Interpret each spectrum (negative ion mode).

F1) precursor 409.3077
93.0738 (2) 101.0716 (4)(C4H9N2O-) 109.0405 (6)(C5H5N2O-) 125.0988 (2) 127.0513 (96)(C5H7N2O2-) 128.0352 (14)(C5H6NO3-) 145.0618 (100)(C5H9N2O3-) 152.9956 (4) 280.2649 (16)(C18H34NO- loss of C5H7NO3) 347.3069 (100)(C22H39N2O- loss of CH2O3)
365.3178 (7)(C22H41N2O2- loss of CO2) 381.7972 (2) 391.2973 (11)(C23H39N2O3- loss of H2O) 405.3747 (2) 405.4943 (3) 409.3074 (77)(C23H41N2O4- precursor)
Interpretation: Tentatively the lipid FA 18:1 amide of glutamine (C23H42N2O4, [M-H]-). Estimated probability 0.61. Retention time: 206 s. Collision energy 30.

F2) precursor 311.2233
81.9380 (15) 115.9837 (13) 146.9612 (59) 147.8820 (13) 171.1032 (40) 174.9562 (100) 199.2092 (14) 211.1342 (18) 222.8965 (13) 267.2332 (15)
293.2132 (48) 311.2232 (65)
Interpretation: Tentative composition C18H31O4-. May be an in-source fragment. Retention time: 206 s. Collision energy 30.

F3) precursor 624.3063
102.9567 (100) 155.0669 (7) 175.1353 (8) 195.9866 (8) 238.2086 (8) 281.2494 (23)(C18H33O2-) 341.1727 (9) 409.1801 (9) 547.5970 (8) 571.1157 (9)
Interpretation: Tentative composition C27H53ClNNaO9P-. This ion alone may not settle the call. Estimated probability 0.77. Retention time: 206 s. Collision energy 30.

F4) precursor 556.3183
281.2487 (100)(C18H33O2-) 506.3260 (8)
Interpretation: Tentatively the lipid LPC 18:1 (C26H52NO7P, [M+Cl]-). This scan alone may not settle the call. Estimated probability 0.53. Retention time: 207 s. Collision energy 30.

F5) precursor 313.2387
75.0086 (20)(C2H3O3-) 84.8816 (8) 127.0677 (8) 129.0917 (21)(C7H13O2- loss of C11H20O2) 183.1392 (40)(C11H19O2- loss of C7H14O2) 201.1131 (54)(C10H17O4- loss of C8H16) 255.2337 (12)(C16H31O2- loss of C2H2O2) 268.0566 (9) 277.2176 (14)(C18H29O2- loss of 2 H2O) 280.2816 (9)
295.2276 (18)(C18H31O3- loss of H2O) 313.2383 (100)(C18H33O4- precursor)
Interpretation: Likely the lipid FA 18:1;O2 (C18H34O4, [M-H]-). Estimated probability 0.77. Retention time: 208 s. Collision energy 30.

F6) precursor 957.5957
79.0239 (4) 127.1047 (4) 273.1454 (4) 281.2487 (100)(C18H33O2-) 362.1018 (3) 405.3940 (4) 472.9727 (4) 478.2939 (10) 524.2866 (3) 681.8561 (4)
750.7476 (5)
Interpretation: Tentatively the lipid LPE 18:1 (C23H46NO7P, [2M-H]-). This ion alone may not settle the call. Estimated probability 0.52. Retention time: 208 s. Collision energy 30.

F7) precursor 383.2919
101.0716 (5)(C4H9N2O-) 109.0405 (5)(C5H5N2O-) 127.0512 (96)(C5H7N2O2-) 128.0352 (13)(C5H6NO3-) 145.0618 (100)(C5H9N2O3-) 237.2224 (3) 254.2491 (31)(C16H32NO- loss of C5H7NO3) 321.2912 (98)(C20H37N2O- loss of CH2O3) 339.3019 (11)(C20H39N2O2- loss of CO2) 365.2810 (13)(C21H37N2O3- loss of H2O)
383.2917 (74)(C21H39N2O4- precursor)
Interpretation: [M-H]- of C21H40N2O4; probably Gln-C16:0, CCCCCCCCCCCCCCCC(=O)NC(CCC(N)=O)C(=O)O or a near isomer. Estimated probability 0.86. Retention time: 208 s. Collision energy 30.
Ranked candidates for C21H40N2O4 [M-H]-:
0.86 Gln-C16:0, CCCCCCCCCCCCCCCC(=O)NC(CCC(N)=O)C(=O)O
0.14 something else

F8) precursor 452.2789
196.0379 (9)(C5H11NO5P-) 255.2331 (100)(C16H31O2- loss of C5H12NO5P) 452.2778 (3)(C21H43NO7P- precursor)
Interpretation: Likely the lipid LPE 16:0 (C21H44NO7P, [M-H]-). Estimated probability 0.78. Retention time: 209 s. Collision energy 30.

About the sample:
Organism or sample type: Helicoverpa armigera
Instrument: Thermo Fusion Tribrid Orbitrap
This injection: method: negative mode; time: mid response (12-24 h); material: whole larvae; treatment: artificial diet (control); medium: artificial diet; sample source: Mid
Project: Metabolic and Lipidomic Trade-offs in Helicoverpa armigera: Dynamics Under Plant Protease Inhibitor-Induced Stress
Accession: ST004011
